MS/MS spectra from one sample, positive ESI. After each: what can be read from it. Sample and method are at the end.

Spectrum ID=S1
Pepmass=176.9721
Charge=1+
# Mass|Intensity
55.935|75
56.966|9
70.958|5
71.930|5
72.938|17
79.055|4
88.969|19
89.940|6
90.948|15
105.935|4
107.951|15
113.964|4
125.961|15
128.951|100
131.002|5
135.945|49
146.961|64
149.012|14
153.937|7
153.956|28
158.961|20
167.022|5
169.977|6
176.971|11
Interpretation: Reads as inorganic or metal-containing ion. Confidence 0.80. Observed at 121 s.

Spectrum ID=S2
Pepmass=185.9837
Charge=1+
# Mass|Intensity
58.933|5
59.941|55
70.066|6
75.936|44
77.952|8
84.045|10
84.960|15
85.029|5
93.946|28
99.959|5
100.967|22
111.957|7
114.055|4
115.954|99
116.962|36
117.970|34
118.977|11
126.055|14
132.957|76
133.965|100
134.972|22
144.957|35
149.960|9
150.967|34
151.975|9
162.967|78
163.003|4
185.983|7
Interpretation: Reads as inorganic or metal-containing ion. Confidence 0.80. Observed at 122 s.

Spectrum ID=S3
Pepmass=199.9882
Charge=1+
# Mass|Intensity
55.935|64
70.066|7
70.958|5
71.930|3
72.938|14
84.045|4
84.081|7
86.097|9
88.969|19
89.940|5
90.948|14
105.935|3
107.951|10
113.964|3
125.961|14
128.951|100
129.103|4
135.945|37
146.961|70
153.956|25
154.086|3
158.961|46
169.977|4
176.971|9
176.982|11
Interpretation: Reads as inorganic or metal-containing ion. Confidence 0.80. Observed at 122 s.

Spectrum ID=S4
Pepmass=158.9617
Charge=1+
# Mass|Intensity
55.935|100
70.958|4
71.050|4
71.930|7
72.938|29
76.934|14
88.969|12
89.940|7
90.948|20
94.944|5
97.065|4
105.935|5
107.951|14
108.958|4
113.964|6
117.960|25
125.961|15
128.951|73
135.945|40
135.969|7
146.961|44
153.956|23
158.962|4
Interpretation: Reads as inorganic or metal-containing ion. Confidence 0.80. Observed at 126 s.

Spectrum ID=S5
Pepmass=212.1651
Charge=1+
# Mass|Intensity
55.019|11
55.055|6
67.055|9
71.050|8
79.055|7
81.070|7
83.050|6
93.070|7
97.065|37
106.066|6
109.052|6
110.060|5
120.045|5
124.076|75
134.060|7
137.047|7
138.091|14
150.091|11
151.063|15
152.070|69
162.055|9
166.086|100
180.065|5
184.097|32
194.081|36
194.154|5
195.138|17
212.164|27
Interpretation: Composition C12H22NO2+; not identified further. A better scan would help confirm this. Observed at 141 s.

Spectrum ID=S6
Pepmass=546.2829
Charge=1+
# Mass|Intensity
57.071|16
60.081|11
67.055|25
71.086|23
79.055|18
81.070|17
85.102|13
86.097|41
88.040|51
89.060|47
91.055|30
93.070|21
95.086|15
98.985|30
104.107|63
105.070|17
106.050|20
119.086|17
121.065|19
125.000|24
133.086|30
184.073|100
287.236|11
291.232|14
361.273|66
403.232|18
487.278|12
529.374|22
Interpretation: Tentatively the lipid LPS 20:4 (C26H44NO9P, [M+H]+). A better scan would help confirm this. Confidence 0.68. Observed at 184 s.
Peaks:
- 361.273 C23H37O3+ (C3H8NO6P lost)
- 291.232 C19H31O2+
- 184.073 C5H15NO4P+
- 133.086 C6H13O3+
- 125.000 C2H6O4P+
- 121.065 C8H9O+
- 119.086 C9H11+
- 106.050 C3H8NO3+
- 105.070 C8H9+
- 104.107 C5H14NO+
- 98.985 H4O4P+
- 95.086 C7H11+
- 93.070 C7H9+
- 91.055 C7H7+
- 89.060 C4H9O2+
- 88.040 C3H6NO2+
- 86.097 C5H12N+
- 85.102 C6H13+
- 81.070 C6H9+
- 79.055 C6H7+
- 71.086 C5H11+
- 67.055 C5H7+
- 60.081 C3H10N+
- 57.071 C4H9+

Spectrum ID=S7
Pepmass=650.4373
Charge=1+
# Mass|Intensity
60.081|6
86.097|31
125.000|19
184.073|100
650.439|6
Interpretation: Likely the lipid PC 25:1;O (C33H65NO9P, [M]+). Confidence 0.70. Observed at 194 s.
Peaks:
- 650.439 precursor
- 184.073 C5H15NO4P+
- 125.000 C2H6O4P+
- 86.097 C5H12N+
- 60.081 C3H10N+

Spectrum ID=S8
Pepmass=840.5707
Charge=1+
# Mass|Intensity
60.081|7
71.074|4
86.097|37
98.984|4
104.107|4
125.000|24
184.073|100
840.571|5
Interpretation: Best ion formula, uncertain: C44H84NNaO10P+. Another ion of the same compound would help confirm this. Confidence 0.69. Observed at 195 s.
Peaks:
- 840.571 precursor
- 104.107 C5H14NO+
- 86.097 C5H12N+
- 60.081 C3H10N+

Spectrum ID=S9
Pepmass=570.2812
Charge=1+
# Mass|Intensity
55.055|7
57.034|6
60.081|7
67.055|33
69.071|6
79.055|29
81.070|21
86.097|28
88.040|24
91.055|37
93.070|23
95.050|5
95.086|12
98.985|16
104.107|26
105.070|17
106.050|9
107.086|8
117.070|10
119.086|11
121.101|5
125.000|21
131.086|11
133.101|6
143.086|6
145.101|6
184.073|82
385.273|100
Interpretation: Composition C28H45NO9P+; not identified further. A better scan would help confirm this. Confidence 0.97. Observed at 196 s.
Peaks:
- 184.073 C5H15NO4P+
- 145.101 C11H13+
- 143.086 C11H11+
- 133.101 C10H13+
- 131.086 C10H11+
- 125.000 C2H6O4P+
- 121.101 C9H13+
- 119.086 C9H11+
- 117.070 C9H9+
- 107.086 C8H11+
- 106.050 C3H8NO3+
- 105.070 C8H9+
- 104.107 C5H14NO+
- 98.985 H4O4P+
- 95.086 C7H11+
- 95.050 C6H7O+
- 93.070 C7H9+
- 91.055 C7H7+
- 88.040 C3H6NO2+
- 86.097 C5H12N+
- 81.070 C6H9+
- 79.055 C6H7+
- 69.071 C5H9+
- 67.055 C5H7+
- 60.081 C3H10N+
- 57.034 C3H5O+
- 55.055 C4H7+

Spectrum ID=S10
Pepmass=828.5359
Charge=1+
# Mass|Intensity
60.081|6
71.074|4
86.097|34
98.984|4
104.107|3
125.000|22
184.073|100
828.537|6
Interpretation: Best ion formula, uncertain: C44H79NO11P+. Confidence 0.87. Observed at 199 s.
Peaks:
- 828.537 precursor
- 184.073 C5H15NO4P+
- 125.000 C2H6O4P+
- 86.097 C5H12N+
- 60.081 C3H10N+

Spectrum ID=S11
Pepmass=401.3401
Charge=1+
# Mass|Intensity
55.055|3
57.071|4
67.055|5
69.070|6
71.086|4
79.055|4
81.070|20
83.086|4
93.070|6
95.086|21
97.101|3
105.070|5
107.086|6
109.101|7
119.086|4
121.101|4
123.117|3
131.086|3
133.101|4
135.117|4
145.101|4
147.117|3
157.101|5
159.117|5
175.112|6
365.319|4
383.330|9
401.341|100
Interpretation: Tentatively 7-Oxocholesterol, CC(C)CCCC(C)C1CCC2C3C(=O)C=C4CC(O)CCC4(C)C3CCC12C or a related isomer (C27H44O2, [M+H]+). Confidence 0.61. Observed at 199 s.
Peaks:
- 401.341 precursor
- 383.330 C27H43O+ (H2O lost)
- 365.319 C27H41+ (2 H2O lost)
- 175.112 C12H15O+
- 159.117 C12H15+
- 157.101 C12H13+
- 147.117 C11H15+
- 145.101 C11H13+
- 135.117 C10H15+
- 133.101 C10H13+
- 131.086 C10H11+
- 123.117 C9H15+
- 121.101 C9H13+
- 119.086 C9H11+
- 109.101 C8H13+
- 107.086 C8H11+
- 105.070 C8H9+
- 97.101 C7H13+
- 95.086 C7H11+
- 93.070 C7H9+
- 83.086 C6H11+
- 81.070 C6H9+
- 79.055 C6H7+
- 71.086 C5H11+
- 69.070 C5H9+
- 67.055 C5H7+
- 57.071 C4H9+
- 55.055 C4H7+

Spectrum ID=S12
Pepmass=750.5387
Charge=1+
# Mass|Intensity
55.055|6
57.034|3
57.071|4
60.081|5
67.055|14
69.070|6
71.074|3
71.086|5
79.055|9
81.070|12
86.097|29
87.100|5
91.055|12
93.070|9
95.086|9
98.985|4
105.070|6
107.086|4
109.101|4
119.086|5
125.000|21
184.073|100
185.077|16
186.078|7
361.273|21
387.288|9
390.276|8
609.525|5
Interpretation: Composition C43H77NO7P+; not identified further. A better scan would help confirm this. Confidence 0.92. Observed at 201 s.
Peaks:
- 609.525 C41H69O3+ (C2H8NO4P lost)
- 390.276 C20H41NO4P+
- 387.288 C25H39O3+
- 361.273 C23H37O3+
- 184.073 C5H15NO4P+
- 125.000 C2H6O4P+
- 119.086 C9H11+
- 109.101 C8H13+
- 107.086 C8H11+
- 105.070 C8H9+
- 98.985 H4O4P+
- 95.086 C7H11+
- 93.070 C7H9+
- 91.055 C7H7+
- 86.097 C5H12N+
- 81.070 C6H9+
- 79.055 C6H7+
- 71.086 C5H11+
- 69.070 C5H9+
- 67.055 C5H7+
- 60.081 C3H10N+
- 57.071 C4H9+
- 55.055 C4H7+

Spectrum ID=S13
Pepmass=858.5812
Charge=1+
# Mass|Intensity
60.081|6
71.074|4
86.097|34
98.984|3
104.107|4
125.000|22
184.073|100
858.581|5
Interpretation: Best ion formula, uncertain: C46H85NO11P+. Confidence 0.80. Observed at 204 s.
Peaks:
- 858.581 precursor
- 184.073 C5H15NO4P+
- 125.000 C2H6O4P+
- 86.097 C5H12N+
- 60.081 C3H10N+

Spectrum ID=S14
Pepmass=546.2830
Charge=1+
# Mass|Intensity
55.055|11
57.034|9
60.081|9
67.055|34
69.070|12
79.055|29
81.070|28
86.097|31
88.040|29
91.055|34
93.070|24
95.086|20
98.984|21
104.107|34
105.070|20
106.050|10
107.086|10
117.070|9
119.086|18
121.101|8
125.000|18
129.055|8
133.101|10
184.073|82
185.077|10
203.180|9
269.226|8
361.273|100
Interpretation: Likely the lipid LPS 20:4 (C26H44NO9P, [M+H]+). Confidence 0.87. Observed at 205 s.
Peaks:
- 361.273 C23H37O3+ (C3H8NO6P lost)
- 269.226 C20H29+
- 203.180 C15H23+
- 184.073 C5H15NO4P+
- 133.101 C10H13+
- 129.055 C6H9O3+
- 125.000 C2H6O4P+
- 121.101 C9H13+
- 119.086 C9H11+
- 117.070 C9H9+
- 107.086 C8H11+
- 106.050 C3H8NO3+
- 105.070 C8H9+
- 104.107 C5H14NO+
- 98.984 H4O4P+
- 95.086 C7H11+
- 93.070 C7H9+
- 91.055 C7H7+
- 88.040 C3H6NO2+
- 86.097 C5H12N+
- 81.070 C6H9+
- 79.055 C6H7+
- 69.070 C5H9+
- 67.055 C5H7+
- 60.081 C3H10N+
- 57.034 C3H5O+
- 55.055 C4H7+

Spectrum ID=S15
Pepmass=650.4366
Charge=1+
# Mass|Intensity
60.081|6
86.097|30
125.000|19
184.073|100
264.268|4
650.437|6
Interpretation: Likely the lipid PC 25:1;O (C33H65NO9P, [M]+). Confidence 0.70. Observed at 206 s.
Peaks:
- 650.437 precursor
- 264.268 C18H34N+
- 184.073 C5H15NO4P+
- 125.000 C2H6O4P+
- 86.097 C5H12N+
- 60.081 C3H10N+

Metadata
Species: Golden Syrian hamster
MS platform: Q Exactive Plus
Run details: treatment: antibiotics; method: C8 column, positive mode, Q Exactive Plus; material: spleen; health: infected with Leishmania donovani
Study: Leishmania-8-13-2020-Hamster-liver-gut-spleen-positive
